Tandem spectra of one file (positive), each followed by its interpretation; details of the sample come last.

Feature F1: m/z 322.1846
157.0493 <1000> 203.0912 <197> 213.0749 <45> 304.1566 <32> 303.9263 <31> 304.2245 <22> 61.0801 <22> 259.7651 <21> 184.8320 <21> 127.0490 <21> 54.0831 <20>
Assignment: Likely formula C14H24O7 ([M+NH4]+, ion C14H28NO7+). A better scan would help confirm this. Retention time: 9.6 min.
Annotated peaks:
- 203.0912 C9H15O5+
- 157.0493 C7H9O4+

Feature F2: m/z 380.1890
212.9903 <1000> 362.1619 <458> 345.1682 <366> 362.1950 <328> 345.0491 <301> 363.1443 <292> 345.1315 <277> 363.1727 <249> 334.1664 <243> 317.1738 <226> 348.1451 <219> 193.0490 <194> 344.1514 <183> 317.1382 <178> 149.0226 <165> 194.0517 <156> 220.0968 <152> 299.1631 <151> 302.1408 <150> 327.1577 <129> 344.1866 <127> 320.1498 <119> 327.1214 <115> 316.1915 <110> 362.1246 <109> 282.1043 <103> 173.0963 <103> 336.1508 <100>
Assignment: Ion formula probably C16H30NO9+. Another ion of the same compound would help confirm this. Retention time: 8.8 min.

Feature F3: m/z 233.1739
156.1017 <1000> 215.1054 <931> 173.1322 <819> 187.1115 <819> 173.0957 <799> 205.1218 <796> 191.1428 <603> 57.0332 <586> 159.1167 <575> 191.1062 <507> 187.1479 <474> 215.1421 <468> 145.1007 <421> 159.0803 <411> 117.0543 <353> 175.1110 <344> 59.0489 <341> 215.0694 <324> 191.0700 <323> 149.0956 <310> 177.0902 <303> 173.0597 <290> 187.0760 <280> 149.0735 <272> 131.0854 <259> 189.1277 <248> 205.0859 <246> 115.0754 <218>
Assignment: Ion formula probably C12H25O4+. A better scan would help confirm this. Retention time: 9.0 min.

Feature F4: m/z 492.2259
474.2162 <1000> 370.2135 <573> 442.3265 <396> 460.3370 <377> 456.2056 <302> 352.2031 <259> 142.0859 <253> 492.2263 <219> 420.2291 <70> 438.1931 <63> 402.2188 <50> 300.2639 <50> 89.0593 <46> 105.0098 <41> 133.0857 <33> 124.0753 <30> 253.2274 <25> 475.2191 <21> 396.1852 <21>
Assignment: Losses from the precursor: H2O to 474.2162, 2 H2O to 456.2056. Fragments with one fitting formula: 142.0859 C7H12NO2+. Retention time: 8.7 min.

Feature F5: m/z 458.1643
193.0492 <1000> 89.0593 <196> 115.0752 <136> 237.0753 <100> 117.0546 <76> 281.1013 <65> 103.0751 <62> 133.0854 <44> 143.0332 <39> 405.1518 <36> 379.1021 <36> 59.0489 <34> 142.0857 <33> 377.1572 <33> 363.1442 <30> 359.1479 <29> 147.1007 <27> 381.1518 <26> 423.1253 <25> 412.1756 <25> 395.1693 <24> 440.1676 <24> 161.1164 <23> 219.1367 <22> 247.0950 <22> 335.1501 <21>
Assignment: Likely formula C20H24O11 ([M+NH4]+, ion C20H28NO11+). Retention time: 9.0 min.
Annotated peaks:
- 281.1013 C14H17O6+
- 237.0753 C12H13O5+
- 193.0492 C10H9O4+
- 133.0854 C6H13O3+
- 117.0546 C5H9O3+
- 115.0752 C6H11O2+
- 103.0751 C5H11O2+
- 89.0593 C4H9O2+

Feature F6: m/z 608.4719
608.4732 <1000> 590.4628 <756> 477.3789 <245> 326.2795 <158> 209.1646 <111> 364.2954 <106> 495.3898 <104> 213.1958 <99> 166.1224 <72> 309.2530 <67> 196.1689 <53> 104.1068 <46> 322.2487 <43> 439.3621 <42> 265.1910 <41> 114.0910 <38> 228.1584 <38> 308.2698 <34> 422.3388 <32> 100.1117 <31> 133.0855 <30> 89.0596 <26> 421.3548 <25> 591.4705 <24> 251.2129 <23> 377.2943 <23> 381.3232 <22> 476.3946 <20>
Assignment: Likely formula C33H61N5O5 ([M+H]+, ion C33H62N5O5+). Retention time: 9.1 min.
Annotated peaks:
- 608.4732 precursor
- 590.4628 C33H60N5O4+
- 495.3898 C27H51N4O4+
- 477.3789 C27H49N4O3+
- 439.3621 C24H47N4O3+
- 364.2954 C21H38N3O2+
- 326.2795 C18H36N3O2+
- 322.2487 C18H32N3O2+
- 309.2530 C18H33N2O2+
- 265.1910 C15H25N2O2+
- 228.1584 C12H22NO3+
- 213.1958 C12H25N2O+
- 209.1646 C12H21N2O+
- 196.1689 C12H22NO+
- 166.1224 C10H16NO+
- 114.0910 C6H12NO+
- 104.1068 C5H14NO+
- 100.1117 C6H14N+

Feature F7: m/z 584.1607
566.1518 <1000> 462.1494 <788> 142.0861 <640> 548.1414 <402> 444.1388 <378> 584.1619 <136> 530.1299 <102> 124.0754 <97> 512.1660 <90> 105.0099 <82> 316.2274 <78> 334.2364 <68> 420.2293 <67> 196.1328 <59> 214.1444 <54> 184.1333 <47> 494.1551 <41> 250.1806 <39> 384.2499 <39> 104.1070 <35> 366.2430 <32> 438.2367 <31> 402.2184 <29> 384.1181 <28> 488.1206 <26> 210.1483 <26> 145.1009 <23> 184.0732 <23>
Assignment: Losses from the precursor: H2O to 566.1518, 2 H2O to 548.1414, 3 H2O to 530.1299. Fragments with one fitting formula: 142.0861 C7H12NO2+, 124.0754 C7H10NO+. Retention time: 9.5 min.

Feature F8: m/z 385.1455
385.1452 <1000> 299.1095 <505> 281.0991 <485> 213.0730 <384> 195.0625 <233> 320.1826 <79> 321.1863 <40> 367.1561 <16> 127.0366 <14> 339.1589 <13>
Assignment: Likely CC(O)CC(=O)OC(C)CC(=O)OC(C)CC(=O)OC(C)CC(=O)O (C16H26O9, [M+Na]+). Likely class: Carboxylic acids and derivatives. Retention time: 8.9 min.
Annotated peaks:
- 385.1452 precursor
- 299.1095 C12H20NaO7+
- 281.0991 C12H18NaO6+
- 213.0730 C8H14NaO5+
- 195.0625 C8H12NaO4+
Chance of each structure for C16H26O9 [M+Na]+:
- CC(O)CC(=O)OC(C)CC(=O)OC(C)CC(=O)OC(C)CC(=O)O: 0.78
- something else: 0.22

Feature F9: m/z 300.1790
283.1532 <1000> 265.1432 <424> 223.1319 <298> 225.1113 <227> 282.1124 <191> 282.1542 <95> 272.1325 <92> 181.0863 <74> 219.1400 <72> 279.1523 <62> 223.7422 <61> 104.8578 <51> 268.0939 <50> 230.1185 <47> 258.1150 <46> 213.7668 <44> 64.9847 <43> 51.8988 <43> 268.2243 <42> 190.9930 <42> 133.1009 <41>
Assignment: Ion formula probably C15H26NO5+. Another ion of the same compound would help confirm this. Retention time: 9.2 min.
Annotated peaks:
- 283.1532 C15H23O5+
- 265.1432 C15H21O4+
- 225.1113 C12H17O4+
- 223.1319 C13H19O3+
- 181.0863 C10H13O3+
- 133.1009 C10H13+

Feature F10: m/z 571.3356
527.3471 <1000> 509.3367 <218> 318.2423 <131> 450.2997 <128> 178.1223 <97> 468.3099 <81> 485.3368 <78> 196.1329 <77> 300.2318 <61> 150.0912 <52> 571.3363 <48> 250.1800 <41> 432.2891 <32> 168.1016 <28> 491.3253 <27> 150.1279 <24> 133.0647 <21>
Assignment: Likely formula C32H46N2O7 ([M+H]+, ion C32H47N2O7+). Retention time: 9.3 min.
Annotated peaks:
- 571.3363 precursor
- 527.3471 C31H47N2O5+
- 509.3367 C31H45N2O4+
- 485.3368 C29H45N2O4+
- 468.3099 C29H42NO4+
- 450.2997 C29H40NO3+
- 318.2423 C20H32NO2+
- 300.2318 C20H30NO+
- 250.1800 C15H24NO2+
- 196.1329 C11H18NO2+
- 178.1223 C11H16NO+
- 150.0912 C9H12NO+

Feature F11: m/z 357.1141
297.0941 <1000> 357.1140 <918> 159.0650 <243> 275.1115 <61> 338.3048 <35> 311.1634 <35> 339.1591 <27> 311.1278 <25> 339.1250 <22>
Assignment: Likely formula C14H22O9 ([M+Na]+, ion C14H22NaO9+). Another ion of the same compound would help confirm this. Retention time: 8.8 min.
Annotated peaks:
- 357.1140 precursor
- 297.0941 C12H18NaO7+
- 275.1115 C12H19O7+
- 159.0650 C7H11O4+

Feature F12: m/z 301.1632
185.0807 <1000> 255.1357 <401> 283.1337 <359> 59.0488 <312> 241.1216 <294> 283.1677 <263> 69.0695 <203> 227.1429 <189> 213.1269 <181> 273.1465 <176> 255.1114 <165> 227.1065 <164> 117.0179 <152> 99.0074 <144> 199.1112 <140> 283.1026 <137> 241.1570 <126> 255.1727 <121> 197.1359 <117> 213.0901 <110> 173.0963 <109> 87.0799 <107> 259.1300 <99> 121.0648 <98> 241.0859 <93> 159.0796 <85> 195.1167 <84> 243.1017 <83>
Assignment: Fragments with one fitting formula: 121.0648 C8H9O+, 117.0179 C4H5O4+, 99.0074 C4H3O3+, 87.0799 C5H11O+, 69.0695 C5H9+, 59.0488 C3H7O+. Retention time: 8.7 min.

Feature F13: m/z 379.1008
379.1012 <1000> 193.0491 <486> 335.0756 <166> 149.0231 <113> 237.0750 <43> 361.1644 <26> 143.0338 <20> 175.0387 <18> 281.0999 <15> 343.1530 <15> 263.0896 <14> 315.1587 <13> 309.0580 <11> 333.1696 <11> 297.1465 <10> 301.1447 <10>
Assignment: Ion formula probably C18H19O9+. Retention time: 9.4 min.
Annotated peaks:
- 379.1012 precursor
- 335.0756 C16H15O8+
- 237.0750 C12H13O5+
- 193.0491 C10H9O4+
- 149.0231 C8H5O3+
- 143.0338 C6H7O4+

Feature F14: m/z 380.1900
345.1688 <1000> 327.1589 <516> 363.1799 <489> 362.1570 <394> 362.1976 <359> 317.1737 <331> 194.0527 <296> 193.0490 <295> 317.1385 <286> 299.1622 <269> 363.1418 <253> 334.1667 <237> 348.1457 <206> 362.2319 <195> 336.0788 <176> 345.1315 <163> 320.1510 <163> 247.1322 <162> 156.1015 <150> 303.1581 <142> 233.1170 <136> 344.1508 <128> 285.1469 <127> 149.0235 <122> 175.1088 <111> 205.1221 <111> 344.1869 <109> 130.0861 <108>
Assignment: Ion formula probably C16H30NO9+. Another ion of the same compound would help confirm this. Retention time: 9.0 min.

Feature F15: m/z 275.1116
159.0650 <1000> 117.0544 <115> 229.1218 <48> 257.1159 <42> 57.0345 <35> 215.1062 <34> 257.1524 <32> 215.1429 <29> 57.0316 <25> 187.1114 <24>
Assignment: Ion formula probably C12H19O7+. Retention time: 8.8 min.
Annotated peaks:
- 159.0650 C7H11O4+
- 117.0544 C5H9O3+
Chance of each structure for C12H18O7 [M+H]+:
- 2,3-diacetyloxypropyl 4-oxopentanoate, CC(=O)CCC(=O)OCC(COC(C)=O)OC(C)=O: 0.09
- CC(=O)CCC(=O)OC(COC(C)=O)COC(C)=O (in silico): 0.08
- something else: 0.83

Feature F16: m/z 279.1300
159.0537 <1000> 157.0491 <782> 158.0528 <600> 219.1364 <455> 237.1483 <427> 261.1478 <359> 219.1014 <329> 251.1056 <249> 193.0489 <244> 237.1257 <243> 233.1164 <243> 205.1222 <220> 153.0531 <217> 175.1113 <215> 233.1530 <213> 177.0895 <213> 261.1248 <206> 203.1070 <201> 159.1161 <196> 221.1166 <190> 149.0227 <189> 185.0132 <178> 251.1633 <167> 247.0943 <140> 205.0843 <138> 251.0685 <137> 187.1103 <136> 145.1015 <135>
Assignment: Fragments with one fitting formula: 157.0491 C7H9O4+. Retention time: 9.7 min.

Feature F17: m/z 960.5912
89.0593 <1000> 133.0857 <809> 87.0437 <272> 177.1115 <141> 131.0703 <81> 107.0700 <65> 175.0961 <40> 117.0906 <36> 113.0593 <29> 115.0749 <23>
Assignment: Likely OCCOCCOCCOCCOCCOCCOCCOCCOCCOCCOCCOCCOCCOCCOCCOCCOCCOCCOCCOCCOCCO (C42H86O22, [M+NH4]+). Likely class: Organooxygen compounds. Retention time: 8.7 min.
Annotated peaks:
- 177.1115 C8H17O4+
- 133.0857 C6H13O3+
- 131.0703 C6H11O3+
- 107.0700 C4H11O3+
- 89.0593 C4H9O2+
- 87.0437 C4H7O2+
Chance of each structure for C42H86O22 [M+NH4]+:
- OCCOCCOCCOCCOCCOCCOCCOCCOCCOCCOCCOCCOCCOCCOCCOCCOCCOCCOCCOCCOCCO: 0.77
- something else: 0.23

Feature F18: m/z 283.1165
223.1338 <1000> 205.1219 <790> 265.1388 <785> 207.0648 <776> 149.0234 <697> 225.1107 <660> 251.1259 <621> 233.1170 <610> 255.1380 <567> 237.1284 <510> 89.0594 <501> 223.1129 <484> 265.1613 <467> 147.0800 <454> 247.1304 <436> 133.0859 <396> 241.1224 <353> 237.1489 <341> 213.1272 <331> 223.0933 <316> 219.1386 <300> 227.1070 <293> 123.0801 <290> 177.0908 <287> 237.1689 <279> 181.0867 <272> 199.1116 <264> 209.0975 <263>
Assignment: Ion formula probably C14H19O6+. A better scan would help confirm this. Retention time: 8.8 min.

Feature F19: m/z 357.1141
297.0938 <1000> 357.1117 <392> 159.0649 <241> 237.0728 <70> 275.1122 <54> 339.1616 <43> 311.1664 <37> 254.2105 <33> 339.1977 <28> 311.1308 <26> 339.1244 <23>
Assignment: Likely formula C14H22O9 ([M+Na]+, ion C14H22NaO9+). Another ion of the same compound would help confirm this. Retention time: 9.2 min.
Annotated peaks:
- 357.1117 precursor
- 297.0938 C12H18NaO7+
- 275.1122 C12H19O7+
- 237.0728 C10H14NaO5+
- 159.0649 C7H11O4+

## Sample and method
Source given for the study: environmental samples
MS platform: LTQ Orbitrap Elite
Study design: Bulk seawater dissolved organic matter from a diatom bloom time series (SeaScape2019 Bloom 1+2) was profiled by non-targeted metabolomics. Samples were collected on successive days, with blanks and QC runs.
Material: bulk seawater dissolved organic matter
Extract: solid phase extraction, PPL 200 mg
Project: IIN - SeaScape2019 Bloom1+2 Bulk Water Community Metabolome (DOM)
